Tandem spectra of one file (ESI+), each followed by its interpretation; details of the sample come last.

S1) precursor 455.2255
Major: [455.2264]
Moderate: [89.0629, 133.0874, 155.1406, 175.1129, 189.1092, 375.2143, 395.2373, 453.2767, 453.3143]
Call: Ion formula C21H36NaO9+; adduct and structure open. Another ion of the same compound would help confirm this. RT 4.6 min.

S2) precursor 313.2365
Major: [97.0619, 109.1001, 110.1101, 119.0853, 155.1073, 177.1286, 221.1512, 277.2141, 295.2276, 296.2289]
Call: Best ion formula, uncertain: C18H33O4+. Much of the strong signal is not assigned to this ion. RT 4.4 min.

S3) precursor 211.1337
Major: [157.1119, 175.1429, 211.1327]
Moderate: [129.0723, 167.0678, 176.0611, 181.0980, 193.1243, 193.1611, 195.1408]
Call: Best ion formula, uncertain: C12H19O3+. Much of the strong signal is not assigned to this ion. RT 4.7 min.

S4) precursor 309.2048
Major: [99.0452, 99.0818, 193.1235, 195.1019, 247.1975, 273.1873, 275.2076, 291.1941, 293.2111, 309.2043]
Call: Ion formula C18H29O4+; adduct and structure open. This scan alone may not settle the call. RT 4.8 min.

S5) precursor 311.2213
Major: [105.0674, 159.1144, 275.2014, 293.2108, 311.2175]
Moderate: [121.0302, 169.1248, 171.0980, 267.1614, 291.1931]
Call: Mass differences fit H2O to 293.2108. Formula: undetermined. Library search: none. RT 4.6 min.

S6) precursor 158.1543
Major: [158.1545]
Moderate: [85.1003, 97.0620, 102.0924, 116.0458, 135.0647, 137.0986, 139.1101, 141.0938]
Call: Likely formula C9H19NO ([M+H]+, ion C9H20NO+). RT 4.6 min.

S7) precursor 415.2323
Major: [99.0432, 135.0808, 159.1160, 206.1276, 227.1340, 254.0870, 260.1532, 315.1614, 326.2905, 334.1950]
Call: Best ion formula, uncertain: C21H35O8+. Another ion of the same compound would help confirm this. RT 4.5 min.

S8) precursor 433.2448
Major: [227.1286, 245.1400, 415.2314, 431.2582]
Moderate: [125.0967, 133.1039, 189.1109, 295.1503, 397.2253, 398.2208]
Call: Best ion formula, uncertain: C21H37O9+. RT 4.5 min.

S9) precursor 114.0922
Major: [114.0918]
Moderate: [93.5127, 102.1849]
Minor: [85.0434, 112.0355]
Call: Ion formula C6H12NO+; adduct and structure open. This scan alone may not settle the call. RT 4.5 min.

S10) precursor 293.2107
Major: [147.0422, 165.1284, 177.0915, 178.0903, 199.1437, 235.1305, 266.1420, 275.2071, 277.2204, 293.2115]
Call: Best ion formula, uncertain: C18H29O3+. This scan alone may not settle the call. Much of the strong signal is not assigned to this ion. RT 4.6 min.

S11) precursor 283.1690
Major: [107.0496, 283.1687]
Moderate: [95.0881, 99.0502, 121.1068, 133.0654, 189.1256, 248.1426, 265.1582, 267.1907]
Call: Best ion formula, uncertain: C19H23O2+. RT 4.6 min.
Chance of each structure for C19H22O2 [M+H]+: 0.13 4-[1-(4-hydroxyphenyl)-3-methylcyclohexyl]phenol, CC1CCCC(c2ccc(O)cc2)(c2ccc(O)cc2)C1; 0.06 4-[1-(4-hydroxyphenyl)-4-methylcyclohexyl]phenol, CC1CCC(c2ccc(O)cc2)(c2ccc(O)cc2)CC1; 0.04 4-[(E,3S)-3-hydroxy-7-phenylhept-6-enyl]phenol, Oc1ccc(CCC(O)CCC=Cc2ccccc2)cc1; 0.77 something else
Peak assignments: 283.1687 precursor; 265.1582 C19H21O+ loss of H2O; 133.0654 C9H9O+ loss of C10H14O; 107.0496 C7H7O+ loss of C12H16O

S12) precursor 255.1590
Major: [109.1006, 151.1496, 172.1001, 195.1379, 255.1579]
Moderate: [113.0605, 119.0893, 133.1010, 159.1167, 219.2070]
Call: Best ion formula, uncertain: C14H23O4+. RT 4.7 min.

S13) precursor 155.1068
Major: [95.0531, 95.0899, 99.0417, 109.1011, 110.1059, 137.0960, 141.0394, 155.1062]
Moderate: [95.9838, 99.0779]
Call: Ion formula C9H15O2+; adduct and structure open. This scan alone may not settle the call. RT 4.5 min.

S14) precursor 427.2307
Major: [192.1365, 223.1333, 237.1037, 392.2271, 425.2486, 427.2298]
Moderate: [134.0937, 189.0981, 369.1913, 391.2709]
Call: Best ion formula, uncertain: C20H36NaO8+. Another ion of the same compound would help confirm this. Much of the strong signal is not assigned to this ion. RT 4.4 min.

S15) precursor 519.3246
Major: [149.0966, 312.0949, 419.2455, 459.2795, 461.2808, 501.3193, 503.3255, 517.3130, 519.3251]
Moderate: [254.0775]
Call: Fragments with one fitting formula: 149.0966 C10H13O+. Formula: undetermined. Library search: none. RT 4.7 min.

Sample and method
Species: Homo sapiens
Acquired on: maXis
Preparation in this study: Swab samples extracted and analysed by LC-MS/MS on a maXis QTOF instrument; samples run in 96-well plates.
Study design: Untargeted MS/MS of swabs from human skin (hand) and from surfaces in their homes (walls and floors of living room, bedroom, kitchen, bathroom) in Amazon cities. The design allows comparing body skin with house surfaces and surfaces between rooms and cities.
This injection: material: skin of right hand
Project: Amazon skin and environmental samples
